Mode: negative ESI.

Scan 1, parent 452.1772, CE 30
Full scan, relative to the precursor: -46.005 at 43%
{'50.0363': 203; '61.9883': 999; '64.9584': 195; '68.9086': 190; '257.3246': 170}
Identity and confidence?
Tentative formulas, best first: C18H30NO12- (36% of fragment height). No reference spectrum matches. Elutes at 1654 s.

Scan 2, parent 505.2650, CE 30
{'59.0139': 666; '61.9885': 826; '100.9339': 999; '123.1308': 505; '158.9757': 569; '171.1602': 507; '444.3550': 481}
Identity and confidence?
Tentative composition C24H41O11-. This ion alone may not settle the call. Much of the strong signal is not assigned to this ion. The spectrum may be mixed. Elutes at 1654 s.

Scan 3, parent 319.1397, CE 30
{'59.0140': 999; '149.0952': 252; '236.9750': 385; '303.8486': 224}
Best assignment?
Tentative composition C14H23O8-. The spectrum may be mixed. Elutes at 1657 s.
Peak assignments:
59.0140: C2H3O2-

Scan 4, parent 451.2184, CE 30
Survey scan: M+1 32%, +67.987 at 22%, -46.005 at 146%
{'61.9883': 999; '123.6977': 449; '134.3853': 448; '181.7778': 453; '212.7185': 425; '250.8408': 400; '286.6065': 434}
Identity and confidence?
Tentative composition C20H35O11-. This ion alone may not settle the call. Much of the strong signal is not assigned to this ion. Elutes at 1664 s.

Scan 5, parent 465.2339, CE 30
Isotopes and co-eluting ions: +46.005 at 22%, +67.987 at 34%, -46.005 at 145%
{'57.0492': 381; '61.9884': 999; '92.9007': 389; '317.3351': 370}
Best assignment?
Tentative composition C21H37O11-. This ion alone may not settle the call. Much of the strong signal is not assigned to this ion. Elutes at 1671 s.

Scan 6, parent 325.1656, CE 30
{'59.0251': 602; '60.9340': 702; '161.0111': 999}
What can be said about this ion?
Tentative composition C17H25O6-. This ion alone may not settle the call. Much of the strong signal is not assigned to this ion. The spectrum may be mixed. Elutes at 1674 s.

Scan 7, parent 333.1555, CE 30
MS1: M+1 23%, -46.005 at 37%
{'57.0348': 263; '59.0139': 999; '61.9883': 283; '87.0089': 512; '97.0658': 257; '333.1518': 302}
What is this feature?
Tentative composition C15H25O8-. Elutes at 1679 s.
Peak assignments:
333.1518: C15H25O8- precursor
97.0658: C6H9O-
87.0089: C3H3O3-
59.0139: C2H3O2-
57.0348: C3H5O-

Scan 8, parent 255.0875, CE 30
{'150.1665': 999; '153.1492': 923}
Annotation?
Tentative composition C12H15O6-. This scan alone may not settle the call. The spectrum may be mixed. Elutes at 1680 s.

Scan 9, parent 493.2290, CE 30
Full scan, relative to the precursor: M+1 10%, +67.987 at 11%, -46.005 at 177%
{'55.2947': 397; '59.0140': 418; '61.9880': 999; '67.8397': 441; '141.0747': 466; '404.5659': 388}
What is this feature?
Tentative composition C22H37O12-. This ion alone may not settle the call. Much of the strong signal is not assigned to this ion. Elutes at 1680 s.

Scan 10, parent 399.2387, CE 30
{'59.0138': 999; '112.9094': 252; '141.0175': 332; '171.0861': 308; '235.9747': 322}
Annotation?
Tentative composition C21H35O7-. This scan alone may not settle the call. Much of the strong signal is not assigned to this ion. The spectrum may be mixed. Elutes at 1681 s.

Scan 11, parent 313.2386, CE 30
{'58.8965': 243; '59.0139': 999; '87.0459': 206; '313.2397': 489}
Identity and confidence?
Tentative composition C18H33O4-. The spectrum may be mixed. Elutes at 1683 s.
Peak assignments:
313.2397: C18H33O4- precursor
87.0459: C4H7O2-
59.0139: C2H3O2-

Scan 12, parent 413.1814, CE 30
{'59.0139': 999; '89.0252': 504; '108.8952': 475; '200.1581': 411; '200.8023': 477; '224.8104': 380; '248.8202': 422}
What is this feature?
Tentative composition C20H29O9-. This scan alone may not settle the call. The spectrum may be mixed. Elutes at 1684 s.
Peak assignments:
200.1581: C15H20-•
89.0252: C3H5O3-
59.0139: C2H3O2-

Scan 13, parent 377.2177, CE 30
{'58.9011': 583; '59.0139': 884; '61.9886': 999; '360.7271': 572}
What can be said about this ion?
Tentative composition C18H33O8-. This scan alone may not settle the call. Much of the strong signal is not assigned to this ion. The spectrum may be mixed. Elutes at 1703 s.

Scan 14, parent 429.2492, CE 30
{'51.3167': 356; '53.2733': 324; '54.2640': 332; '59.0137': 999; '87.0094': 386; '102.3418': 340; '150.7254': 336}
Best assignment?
Tentative composition C22H37O8-. Much of the strong signal is not assigned to this ion. The spectrum may be mixed. Elutes at 1709 s.

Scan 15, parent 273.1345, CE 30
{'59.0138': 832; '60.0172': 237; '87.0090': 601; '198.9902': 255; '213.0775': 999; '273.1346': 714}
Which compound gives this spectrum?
Tentative composition C13H21O6-. The spectrum may be mixed. Elutes at 1714 s.
Peak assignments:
273.1346: C13H21O6- precursor
213.0775: C10H13O5- (loss of C3H8O)
87.0090: C3H3O3- (loss of C10H18O3)
59.0138: C2H3O2-

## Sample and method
Sample origin: Caenorhabditis elegans
MS platform: Thermo Orbitrap ID-X Tribrid
Sample metadata: medium: NGM plates with OP50, 51 mM NaCl; material: whole worms (day 1 adults); method: negative mode lipidomics, C18; time: day 1 adult; genotype: osm-8(dr170) mutant; chromatography: Reversed phase; Thermo Accucore Vanquish C18+ UHPLC (100 x 2.1mm, 1.5um)
Title: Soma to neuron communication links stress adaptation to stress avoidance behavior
